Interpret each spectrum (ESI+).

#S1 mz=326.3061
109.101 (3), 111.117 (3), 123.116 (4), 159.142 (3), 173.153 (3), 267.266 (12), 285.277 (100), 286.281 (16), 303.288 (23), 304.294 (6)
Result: Tentative composition C20H40NO2+. Retention time: 1.4 min.
Peaks: m/z 267.266 C18H35O+ (loss of C2H5NO) | m/z 285.277 C18H37O2+ (loss of C2H3N)

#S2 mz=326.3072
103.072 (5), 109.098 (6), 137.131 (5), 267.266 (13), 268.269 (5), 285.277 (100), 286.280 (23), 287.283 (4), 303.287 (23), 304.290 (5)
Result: Tentative composition C20H40NO2+. Retention time: 1.7 min.
Peaks: m/z 137.131 C10H17+ | m/z 267.266 C18H35O+ (loss of C2H5NO) | m/z 285.277 C18H37O2+ (loss of C2H3N)

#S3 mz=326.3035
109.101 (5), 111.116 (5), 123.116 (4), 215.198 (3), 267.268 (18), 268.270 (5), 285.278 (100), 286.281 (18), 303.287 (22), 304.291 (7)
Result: Tentative composition C20H40NO2+. A better scan would help confirm this. Retention time: 1.7 min.
Peaks: m/z 109.101 C8H13+ | m/z 111.116 C8H15+ | m/z 123.116 C9H15+ | m/z 267.268 C18H35O+ (loss of C2H5NO) | m/z 285.278 C18H37O2+ (loss of C2H3N)

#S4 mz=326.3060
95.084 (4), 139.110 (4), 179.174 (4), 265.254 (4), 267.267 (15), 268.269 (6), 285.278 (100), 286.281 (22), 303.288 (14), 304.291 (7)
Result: Tentative composition C20H40NO2+. Retention time: 1.9 min.
Peaks: m/z 95.084 C7H11+ | m/z 267.267 C18H35O+ (loss of C2H5NO) | m/z 285.278 C18H37O2+ (loss of C2H3N)

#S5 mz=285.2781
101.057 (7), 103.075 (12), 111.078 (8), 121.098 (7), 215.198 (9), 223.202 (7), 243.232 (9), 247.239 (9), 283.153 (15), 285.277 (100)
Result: Tentative composition C18H37O2+. Retention time: 2.2 min.

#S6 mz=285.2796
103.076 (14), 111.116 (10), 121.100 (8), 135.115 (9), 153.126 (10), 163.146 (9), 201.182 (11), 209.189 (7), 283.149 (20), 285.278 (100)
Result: Tentative composition C18H37O2+. A better scan would help confirm this. Retention time: 2.5 min.
Peaks: m/z 103.076 C5H11O2+ | m/z 111.116 C8H15+ | m/z 121.100 C9H13+ | m/z 135.115 C10H15+ | m/z 153.126 C10H17O+ | m/z 201.182 C12H25O2+ (loss of C6H12) | m/z 285.278 C18H37O2+ precursor

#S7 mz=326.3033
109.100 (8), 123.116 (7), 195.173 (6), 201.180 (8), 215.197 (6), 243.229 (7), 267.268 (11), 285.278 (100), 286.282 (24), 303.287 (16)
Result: Ion formula C20H40NO2+; adduct and structure open. A better scan would help confirm this. Retention time: 2.5 min.
Peaks: m/z 109.100 C8H13+ | m/z 123.116 C9H15+ | m/z 195.173 C13H23O+ | m/z 215.197 C13H27O2+ | m/z 243.229 C15H31O2+ (loss of C5H9N) | m/z 267.268 C18H35O+ (loss of C2H5NO) | m/z 285.278 C18H37O2+ (loss of C2H3N)

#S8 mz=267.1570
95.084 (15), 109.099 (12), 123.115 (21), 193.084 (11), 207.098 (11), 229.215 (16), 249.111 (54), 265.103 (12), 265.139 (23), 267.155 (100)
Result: Tentative composition C15H23O4+. A better scan would help confirm this. Retention time: 2.6 min.

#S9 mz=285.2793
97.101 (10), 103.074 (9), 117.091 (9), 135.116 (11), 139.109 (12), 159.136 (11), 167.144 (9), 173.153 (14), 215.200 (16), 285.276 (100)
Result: Tentative composition C18H37O2+. Retention time: 2.7 min.

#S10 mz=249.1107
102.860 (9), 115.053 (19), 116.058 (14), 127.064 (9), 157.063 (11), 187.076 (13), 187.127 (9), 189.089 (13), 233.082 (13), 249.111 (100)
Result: Tentative composition C14H17O4+. A better scan would help confirm this. Retention time: 2.7 min.

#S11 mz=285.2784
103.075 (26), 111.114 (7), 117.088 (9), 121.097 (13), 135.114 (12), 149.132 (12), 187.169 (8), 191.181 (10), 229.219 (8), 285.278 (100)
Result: Ion formula C18H37O2+; adduct and structure open. Retention time: 2.8 min.

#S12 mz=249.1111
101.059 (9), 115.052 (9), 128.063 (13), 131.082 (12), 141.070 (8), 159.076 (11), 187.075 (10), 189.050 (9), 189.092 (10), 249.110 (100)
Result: Tentative composition C14H17O4+. A better scan would help confirm this. Retention time: 2.9 min.

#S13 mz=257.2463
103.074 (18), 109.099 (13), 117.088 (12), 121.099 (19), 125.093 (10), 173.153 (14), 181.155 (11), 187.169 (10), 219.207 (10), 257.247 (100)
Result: C16H33O2+; most likely C16H32O2 as [M+H]+. No structure assigned. Retention time: 2.9 min.

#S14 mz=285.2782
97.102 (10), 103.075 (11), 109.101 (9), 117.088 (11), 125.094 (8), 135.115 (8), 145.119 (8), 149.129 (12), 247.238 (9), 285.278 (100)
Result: Tentative composition C18H37O2+. Retention time: 2.9 min.

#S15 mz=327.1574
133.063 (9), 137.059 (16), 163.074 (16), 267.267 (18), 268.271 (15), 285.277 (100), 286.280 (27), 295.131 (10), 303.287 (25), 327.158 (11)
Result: Ion formula C20H23O4+; adduct and structure open. A better scan would help confirm this. Much of the strong signal is not assigned to this ion. Retention time: 2.9 min.

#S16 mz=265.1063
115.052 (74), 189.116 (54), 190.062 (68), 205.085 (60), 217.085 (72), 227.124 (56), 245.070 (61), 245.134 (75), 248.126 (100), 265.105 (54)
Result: Tentative composition C14H17O5+. A better scan would help confirm this. Much of the strong signal is not assigned to this ion. Retention time: 3.0 min.

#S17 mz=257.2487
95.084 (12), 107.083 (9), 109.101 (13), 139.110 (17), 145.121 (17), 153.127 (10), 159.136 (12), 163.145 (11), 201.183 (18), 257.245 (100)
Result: Tentative composition C16H33O2+. Retention time: 3.0 min.

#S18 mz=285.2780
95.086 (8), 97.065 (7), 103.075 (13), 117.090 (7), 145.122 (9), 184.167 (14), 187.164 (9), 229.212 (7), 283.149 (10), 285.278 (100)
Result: Tentative composition C18H37O2+. Retention time: 3.0 min.
Peaks: m/z 95.086 C7H11+ | m/z 97.065 C6H9O+ | m/z 103.075 C5H11O2+ | m/z 117.090 C6H13O2+ | m/z 145.122 C8H17O2+ | m/z 285.278 C18H37O2+ precursor

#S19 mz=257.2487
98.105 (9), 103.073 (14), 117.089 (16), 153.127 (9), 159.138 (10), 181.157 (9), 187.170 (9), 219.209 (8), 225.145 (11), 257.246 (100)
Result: Tentative composition C16H33O2+. Retention time: 3.1 min.

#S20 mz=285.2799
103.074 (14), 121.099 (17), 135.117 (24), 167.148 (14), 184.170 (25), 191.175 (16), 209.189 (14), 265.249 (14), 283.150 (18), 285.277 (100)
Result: Tentative composition C18H37O2+. A better scan would help confirm this. Retention time: 3.1 min.

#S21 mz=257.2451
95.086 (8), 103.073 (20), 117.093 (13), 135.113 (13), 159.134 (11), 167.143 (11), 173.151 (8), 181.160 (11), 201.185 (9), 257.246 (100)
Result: Tentative composition C16H33O2+. A better scan would help confirm this. Retention time: 3.2 min.

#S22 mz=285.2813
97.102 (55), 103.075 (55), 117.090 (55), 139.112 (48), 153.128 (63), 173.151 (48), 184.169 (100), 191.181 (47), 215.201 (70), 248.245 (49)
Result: Tentative composition C18H37O2+. Retention time: 3.2 min.

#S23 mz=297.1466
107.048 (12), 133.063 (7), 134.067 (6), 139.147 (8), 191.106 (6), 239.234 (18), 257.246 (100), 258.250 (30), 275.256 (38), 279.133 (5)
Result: Tentative composition C19H21O3+. A better scan would help confirm this. Much of the strong signal is not assigned to this ion. Retention time: 3.2 min.

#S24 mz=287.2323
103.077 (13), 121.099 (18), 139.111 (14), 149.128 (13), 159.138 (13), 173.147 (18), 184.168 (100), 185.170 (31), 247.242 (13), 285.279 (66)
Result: Tentative composition C15H31N2O3+. A better scan would help confirm this. Retention time: 3.2 min.

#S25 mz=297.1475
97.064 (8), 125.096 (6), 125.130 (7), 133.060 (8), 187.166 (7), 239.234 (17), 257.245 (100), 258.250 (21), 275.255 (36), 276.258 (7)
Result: Tentative composition C19H21O3+. A better scan would help confirm this. Much of the strong signal is not assigned to this ion. Retention time: 3.2 min.

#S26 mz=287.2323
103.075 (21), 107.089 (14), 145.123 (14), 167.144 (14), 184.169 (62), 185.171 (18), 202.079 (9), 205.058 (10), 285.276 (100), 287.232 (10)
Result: Tentative composition C15H31N2O3+. A better scan would help confirm this. Retention time: 3.2 min.

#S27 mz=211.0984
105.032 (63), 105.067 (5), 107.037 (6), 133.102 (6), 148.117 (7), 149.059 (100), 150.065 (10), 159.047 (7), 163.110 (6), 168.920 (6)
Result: [M+H]+ of C11H14O4, probably 2-(2-Hydroxyethoxy)ethyl benzoate, O=C(OCCOCCO)c1ccccc1. Retention time: 3.2 min.
Peaks: m/z 105.032 C7H5O+ benzoyl | m/z 105.067 C8H9+ | m/z 133.102 C10H13+ (loss of CH2O4) | m/z 149.059 C9H9O2+ (loss of C2H6O2)
Ranked candidates for C11H14O4 [M+H]+: 0.72 2-(2-Hydroxyethoxy)ethyl benzoate, O=C(OCCOCCO)c1ccccc1 | 0.28 other

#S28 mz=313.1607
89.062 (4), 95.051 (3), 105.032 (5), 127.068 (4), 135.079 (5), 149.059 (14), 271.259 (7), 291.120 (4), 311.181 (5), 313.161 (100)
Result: Ion formula C14H26NaO6+; adduct and structure open. This ion alone may not settle the call. Retention time: 3.3 min.

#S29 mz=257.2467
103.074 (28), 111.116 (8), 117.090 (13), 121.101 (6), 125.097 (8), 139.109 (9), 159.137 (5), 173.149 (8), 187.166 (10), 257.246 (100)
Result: Tentative composition C16H33O2+. A better scan would help confirm this. Retention time: 3.3 min.
Peaks: m/z 103.074 C5H11O2+ | m/z 111.116 C8H15+ | m/z 117.090 C6H13O2+ | m/z 121.101 C9H13+ | m/z 125.097 C8H13O+ | m/z 139.109 C9H15O+ | m/z 159.137 C9H19O2+ (loss of C7H14) | m/z 257.246 C16H33O2+ precursor
Ranked candidates for C16H32O2 [M+H]+: 0.18 Methyl pentadecanoate, CCCCCCCCCCCCCCC(=O)OC | 0.03 Tetradecyl acetate, CCCCCCCCCCCCCCOC(C)=O | 0.79 other

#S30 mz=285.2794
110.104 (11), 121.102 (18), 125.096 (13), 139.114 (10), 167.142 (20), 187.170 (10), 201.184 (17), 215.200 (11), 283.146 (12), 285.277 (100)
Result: Tentative composition C18H37O2+. Retention time: 3.3 min.

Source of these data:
Organism: Homo sapiens
MS platform: maXis
Material: skin swab
Title: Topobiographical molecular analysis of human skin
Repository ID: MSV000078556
